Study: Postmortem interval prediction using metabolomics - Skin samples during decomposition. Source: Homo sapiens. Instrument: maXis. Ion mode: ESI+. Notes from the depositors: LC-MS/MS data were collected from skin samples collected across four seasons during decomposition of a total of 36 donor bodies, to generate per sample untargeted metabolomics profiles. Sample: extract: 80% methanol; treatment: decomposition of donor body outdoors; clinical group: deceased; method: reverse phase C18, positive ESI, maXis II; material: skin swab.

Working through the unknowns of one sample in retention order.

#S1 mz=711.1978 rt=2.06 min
711.194 <87> "C35H35O16+ (precursor)" | 579.153 <83> "C30H27O12+" | 427.105 <51> | 423.128 <47> "C20H23O10+" |
409.102 <53> "C15H21O13+" | 366.135 <36> | 301.069 <46> "C16H13O6+" | 291.087 <93> "C15H15O6+" |
289.065 <100> | 287.060 <45> "C8H15O11+" | 275.057 <83> "C14H11O6+" | 271.061 <90> "C15H11O5+" |
259.058 <52> "C14H11O5+" | 247.052 <73>
Call: C35H35O16+; most likely C35H34O16 as [M+H]+. No structure assigned. Class: Flavonoids. A better scan would help confirm this.
Chance of each structure for C35H34O16 [M+H]+: Oc1cc(O)c2c(c1)OC(c1ccc(O)c(O)c1)C(OC1OCC(O)C(O)C1O)C2c1c(O)cc(O)c2c1OC(c1ccc(O)c(O)c1)C(O)C2 (in silico), p=7%; Oc1cc(O)c2c(c1)OC(c1ccc(O)c(O)c1)C(O)C2c1c(OC2OCC(O)C(O)C2O)cc(O)c2c1OC(c1ccc(O)c(O)c1)C(O)C2, p=6%; none of these, p=87%

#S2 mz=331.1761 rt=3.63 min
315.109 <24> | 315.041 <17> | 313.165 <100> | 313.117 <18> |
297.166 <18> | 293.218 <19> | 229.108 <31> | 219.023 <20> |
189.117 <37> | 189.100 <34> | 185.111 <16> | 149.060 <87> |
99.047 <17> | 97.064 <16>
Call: Formula candidates: C15H28N2O4P+, score 0.45. Neutral losses: H2O to 313.165.

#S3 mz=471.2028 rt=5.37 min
469.259 <7> | 469.217 <8> | 469.188 <6> | 306.153 <8> |
298.158 <7> | 289.181 <7> "C18H25O3+" | 289.154 <9> "C19H22NaO+" | 262.114 <19> |
261.110 <100> | 261.072 <10> "C12H14NaO5+" | 243.108 <6> "C8H19O8+" | 233.078 <27> "C11H14NaO4+" |
233.020 <8> | 163.077 <7> "C10H11O2+"
Call: Ion formula probably C24H32NaO8+. A better scan would help confirm this.

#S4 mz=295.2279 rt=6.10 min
295.228 <41> "C18H31O3+ (precursor)" | 293.213 <14> | 279.236 <13> | 278.225 <17> |
277.215 <100> "C18H29O2+" | 241.194 <16> "C18H25+" | 179.142 <16> "C12H19O+" | 161.131 <9> "C12H17+" |
151.107 <11> | 145.105 <7> | 109.094 <6> | 107.089 <10> |
95.080 <7> | 91.052 <6>
Call: Ion formula probably C18H31O3+.
